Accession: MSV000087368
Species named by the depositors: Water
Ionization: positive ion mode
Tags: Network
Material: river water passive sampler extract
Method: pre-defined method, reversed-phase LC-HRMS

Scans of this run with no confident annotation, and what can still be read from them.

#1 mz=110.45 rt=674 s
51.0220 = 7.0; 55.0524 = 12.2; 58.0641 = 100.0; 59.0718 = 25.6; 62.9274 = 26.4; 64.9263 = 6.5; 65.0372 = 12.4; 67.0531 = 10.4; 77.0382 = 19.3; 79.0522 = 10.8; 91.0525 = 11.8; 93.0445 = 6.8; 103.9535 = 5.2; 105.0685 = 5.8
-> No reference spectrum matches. No confident formula.

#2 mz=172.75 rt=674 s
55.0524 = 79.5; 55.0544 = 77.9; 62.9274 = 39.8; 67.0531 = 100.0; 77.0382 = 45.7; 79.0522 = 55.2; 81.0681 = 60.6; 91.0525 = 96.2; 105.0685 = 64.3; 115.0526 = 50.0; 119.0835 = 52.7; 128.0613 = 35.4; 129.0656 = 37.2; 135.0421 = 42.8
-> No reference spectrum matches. No confident formula.

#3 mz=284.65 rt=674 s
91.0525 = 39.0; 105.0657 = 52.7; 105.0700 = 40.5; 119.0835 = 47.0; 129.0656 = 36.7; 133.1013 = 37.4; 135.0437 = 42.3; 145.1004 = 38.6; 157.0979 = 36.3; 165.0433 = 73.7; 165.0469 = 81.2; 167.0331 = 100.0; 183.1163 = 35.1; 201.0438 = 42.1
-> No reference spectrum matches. No confident formula.

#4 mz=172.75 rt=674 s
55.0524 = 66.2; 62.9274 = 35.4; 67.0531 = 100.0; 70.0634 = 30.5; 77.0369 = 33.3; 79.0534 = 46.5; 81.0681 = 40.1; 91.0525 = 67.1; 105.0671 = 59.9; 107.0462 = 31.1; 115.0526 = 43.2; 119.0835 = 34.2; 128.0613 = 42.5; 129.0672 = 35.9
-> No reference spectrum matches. No confident formula.

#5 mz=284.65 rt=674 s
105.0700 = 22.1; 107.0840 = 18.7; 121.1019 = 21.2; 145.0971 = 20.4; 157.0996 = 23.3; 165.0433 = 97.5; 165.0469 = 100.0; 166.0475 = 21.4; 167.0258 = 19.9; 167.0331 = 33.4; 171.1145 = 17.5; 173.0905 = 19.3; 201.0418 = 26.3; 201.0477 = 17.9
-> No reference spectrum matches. No confident formula.

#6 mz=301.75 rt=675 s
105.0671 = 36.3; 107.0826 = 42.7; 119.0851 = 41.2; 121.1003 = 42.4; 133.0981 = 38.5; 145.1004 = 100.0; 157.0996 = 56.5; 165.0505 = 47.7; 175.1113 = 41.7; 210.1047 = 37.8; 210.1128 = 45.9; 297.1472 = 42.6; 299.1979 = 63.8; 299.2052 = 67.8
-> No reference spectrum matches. No confident formula.

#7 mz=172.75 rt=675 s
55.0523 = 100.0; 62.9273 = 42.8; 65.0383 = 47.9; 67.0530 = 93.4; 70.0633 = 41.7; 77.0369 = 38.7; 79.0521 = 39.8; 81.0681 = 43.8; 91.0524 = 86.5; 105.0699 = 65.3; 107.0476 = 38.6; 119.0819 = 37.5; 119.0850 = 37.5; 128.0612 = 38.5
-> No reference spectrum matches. No confident formula.

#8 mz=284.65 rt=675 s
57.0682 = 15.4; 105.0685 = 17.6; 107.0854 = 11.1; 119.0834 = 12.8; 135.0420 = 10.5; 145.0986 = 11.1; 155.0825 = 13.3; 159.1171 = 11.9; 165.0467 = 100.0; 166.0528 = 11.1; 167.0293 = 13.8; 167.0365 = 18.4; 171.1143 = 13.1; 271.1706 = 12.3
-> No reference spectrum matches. No confident formula.

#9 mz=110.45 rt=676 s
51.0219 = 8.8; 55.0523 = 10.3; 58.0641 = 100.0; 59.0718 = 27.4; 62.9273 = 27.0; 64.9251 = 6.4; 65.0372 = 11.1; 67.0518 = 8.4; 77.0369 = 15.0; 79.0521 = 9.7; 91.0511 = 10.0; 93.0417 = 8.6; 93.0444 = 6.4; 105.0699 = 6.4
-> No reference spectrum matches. No confident formula.

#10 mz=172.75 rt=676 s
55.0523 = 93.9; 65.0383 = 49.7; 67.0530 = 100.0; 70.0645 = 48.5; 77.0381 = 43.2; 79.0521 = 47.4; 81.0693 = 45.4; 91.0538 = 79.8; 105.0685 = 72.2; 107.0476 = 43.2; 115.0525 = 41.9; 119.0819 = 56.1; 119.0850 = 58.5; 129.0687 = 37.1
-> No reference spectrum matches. No confident formula.

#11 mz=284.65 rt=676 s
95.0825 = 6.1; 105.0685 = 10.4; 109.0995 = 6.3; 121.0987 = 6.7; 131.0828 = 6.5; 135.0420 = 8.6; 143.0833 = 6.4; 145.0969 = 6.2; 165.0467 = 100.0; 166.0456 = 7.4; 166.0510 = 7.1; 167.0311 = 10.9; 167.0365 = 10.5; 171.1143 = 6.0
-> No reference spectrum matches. No confident formula.

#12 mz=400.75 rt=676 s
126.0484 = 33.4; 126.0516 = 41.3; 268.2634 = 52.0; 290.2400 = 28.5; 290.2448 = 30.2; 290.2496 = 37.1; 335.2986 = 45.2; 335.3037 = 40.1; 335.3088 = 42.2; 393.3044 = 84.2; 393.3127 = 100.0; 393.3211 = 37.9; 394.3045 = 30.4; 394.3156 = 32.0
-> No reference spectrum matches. No confident formula.

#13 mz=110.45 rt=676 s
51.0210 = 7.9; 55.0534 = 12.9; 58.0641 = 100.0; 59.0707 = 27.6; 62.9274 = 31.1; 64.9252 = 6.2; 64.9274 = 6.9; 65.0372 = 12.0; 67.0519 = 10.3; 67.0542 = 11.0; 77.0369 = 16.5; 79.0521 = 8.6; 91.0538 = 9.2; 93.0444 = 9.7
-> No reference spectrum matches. No confident formula.

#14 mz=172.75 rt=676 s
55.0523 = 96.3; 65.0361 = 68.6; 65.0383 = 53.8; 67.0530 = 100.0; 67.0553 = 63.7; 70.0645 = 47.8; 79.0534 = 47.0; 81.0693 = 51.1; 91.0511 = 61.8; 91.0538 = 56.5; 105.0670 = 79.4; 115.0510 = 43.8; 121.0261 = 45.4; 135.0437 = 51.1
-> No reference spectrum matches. No confident formula.

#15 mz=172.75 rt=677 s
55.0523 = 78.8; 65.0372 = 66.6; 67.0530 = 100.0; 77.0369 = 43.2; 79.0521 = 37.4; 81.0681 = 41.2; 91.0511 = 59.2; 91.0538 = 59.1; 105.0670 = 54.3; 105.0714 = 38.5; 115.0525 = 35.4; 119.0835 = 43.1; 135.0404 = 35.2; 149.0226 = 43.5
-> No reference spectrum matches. No confident formula.

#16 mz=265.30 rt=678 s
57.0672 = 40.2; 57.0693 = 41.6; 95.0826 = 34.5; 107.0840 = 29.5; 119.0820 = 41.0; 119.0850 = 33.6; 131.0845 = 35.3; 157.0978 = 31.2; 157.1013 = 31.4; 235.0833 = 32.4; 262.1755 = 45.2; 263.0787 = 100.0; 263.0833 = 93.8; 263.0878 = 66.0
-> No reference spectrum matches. No confident formula.

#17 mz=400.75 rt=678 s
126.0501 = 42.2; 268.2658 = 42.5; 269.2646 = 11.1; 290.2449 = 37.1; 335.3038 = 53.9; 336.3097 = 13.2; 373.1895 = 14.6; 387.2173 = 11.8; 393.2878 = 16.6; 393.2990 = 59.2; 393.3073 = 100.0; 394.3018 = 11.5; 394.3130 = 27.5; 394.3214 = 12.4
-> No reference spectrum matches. No confident formula.

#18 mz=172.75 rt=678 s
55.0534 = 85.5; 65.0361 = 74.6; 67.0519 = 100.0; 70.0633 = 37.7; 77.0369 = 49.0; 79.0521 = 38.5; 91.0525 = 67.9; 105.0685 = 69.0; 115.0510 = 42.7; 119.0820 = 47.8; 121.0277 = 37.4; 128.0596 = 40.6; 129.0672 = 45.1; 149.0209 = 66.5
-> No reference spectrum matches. No confident formula.

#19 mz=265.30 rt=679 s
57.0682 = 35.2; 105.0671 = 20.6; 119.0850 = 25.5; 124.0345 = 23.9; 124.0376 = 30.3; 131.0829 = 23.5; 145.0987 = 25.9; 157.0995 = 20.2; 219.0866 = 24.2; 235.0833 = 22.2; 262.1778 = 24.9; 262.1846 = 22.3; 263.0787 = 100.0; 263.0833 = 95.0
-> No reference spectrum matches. No confident formula.

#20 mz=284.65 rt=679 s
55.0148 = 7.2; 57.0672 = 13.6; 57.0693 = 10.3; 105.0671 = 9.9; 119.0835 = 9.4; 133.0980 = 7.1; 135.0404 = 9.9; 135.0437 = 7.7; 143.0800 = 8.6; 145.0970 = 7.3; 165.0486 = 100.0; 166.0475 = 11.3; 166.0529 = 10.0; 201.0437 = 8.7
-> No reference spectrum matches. No confident formula.

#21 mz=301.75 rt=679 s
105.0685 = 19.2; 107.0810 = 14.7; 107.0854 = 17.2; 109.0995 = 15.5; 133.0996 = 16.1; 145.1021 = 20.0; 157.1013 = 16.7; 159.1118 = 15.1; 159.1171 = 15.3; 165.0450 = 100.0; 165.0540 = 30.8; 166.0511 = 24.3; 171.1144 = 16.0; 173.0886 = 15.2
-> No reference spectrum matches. No confident formula.

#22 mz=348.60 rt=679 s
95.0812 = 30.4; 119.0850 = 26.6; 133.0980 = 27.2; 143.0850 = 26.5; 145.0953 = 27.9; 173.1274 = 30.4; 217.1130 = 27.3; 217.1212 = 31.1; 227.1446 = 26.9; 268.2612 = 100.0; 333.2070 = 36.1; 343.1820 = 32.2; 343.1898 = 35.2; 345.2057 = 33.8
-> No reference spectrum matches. No confident formula.

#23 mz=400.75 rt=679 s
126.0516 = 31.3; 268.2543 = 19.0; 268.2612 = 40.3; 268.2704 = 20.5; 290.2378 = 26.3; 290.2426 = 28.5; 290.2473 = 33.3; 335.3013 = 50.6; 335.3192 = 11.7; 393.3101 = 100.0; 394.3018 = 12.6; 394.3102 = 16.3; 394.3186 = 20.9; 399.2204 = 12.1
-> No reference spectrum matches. No confident formula.

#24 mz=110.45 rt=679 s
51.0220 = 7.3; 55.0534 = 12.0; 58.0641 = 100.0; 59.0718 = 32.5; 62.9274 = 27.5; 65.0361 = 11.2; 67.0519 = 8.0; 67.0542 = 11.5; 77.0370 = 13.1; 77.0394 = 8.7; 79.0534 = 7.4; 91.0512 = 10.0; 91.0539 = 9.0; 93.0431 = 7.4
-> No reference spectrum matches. No confident formula.

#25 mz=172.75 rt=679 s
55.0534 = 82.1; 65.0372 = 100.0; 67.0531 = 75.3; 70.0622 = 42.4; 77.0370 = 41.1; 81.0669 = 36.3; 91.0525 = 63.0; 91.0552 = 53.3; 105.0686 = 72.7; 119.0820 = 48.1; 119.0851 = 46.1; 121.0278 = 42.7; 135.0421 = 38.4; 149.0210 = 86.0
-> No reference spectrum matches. No confident formula.

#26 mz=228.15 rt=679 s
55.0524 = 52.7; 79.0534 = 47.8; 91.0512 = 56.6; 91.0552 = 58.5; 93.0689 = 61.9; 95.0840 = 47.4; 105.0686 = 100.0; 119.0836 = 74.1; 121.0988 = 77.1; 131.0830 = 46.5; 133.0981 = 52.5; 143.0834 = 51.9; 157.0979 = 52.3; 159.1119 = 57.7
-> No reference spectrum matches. No confident formula.

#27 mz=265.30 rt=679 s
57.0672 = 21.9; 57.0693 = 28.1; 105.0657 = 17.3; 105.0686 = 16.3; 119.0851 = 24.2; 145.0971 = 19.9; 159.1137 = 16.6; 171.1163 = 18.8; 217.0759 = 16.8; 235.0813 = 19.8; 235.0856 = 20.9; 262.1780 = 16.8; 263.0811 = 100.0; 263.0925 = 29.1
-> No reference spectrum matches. No confident formula.

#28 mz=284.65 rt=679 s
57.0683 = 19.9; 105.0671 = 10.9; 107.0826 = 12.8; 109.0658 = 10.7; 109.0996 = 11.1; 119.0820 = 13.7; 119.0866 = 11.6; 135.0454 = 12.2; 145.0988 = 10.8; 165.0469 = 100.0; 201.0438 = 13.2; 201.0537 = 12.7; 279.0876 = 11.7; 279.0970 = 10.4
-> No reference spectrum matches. No confident formula.

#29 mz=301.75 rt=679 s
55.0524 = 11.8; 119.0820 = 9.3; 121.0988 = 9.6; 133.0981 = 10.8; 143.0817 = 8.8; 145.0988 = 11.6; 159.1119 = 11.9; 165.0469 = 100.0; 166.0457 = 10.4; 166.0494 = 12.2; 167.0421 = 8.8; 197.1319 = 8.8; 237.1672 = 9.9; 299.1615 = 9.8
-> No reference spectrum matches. No confident formula.
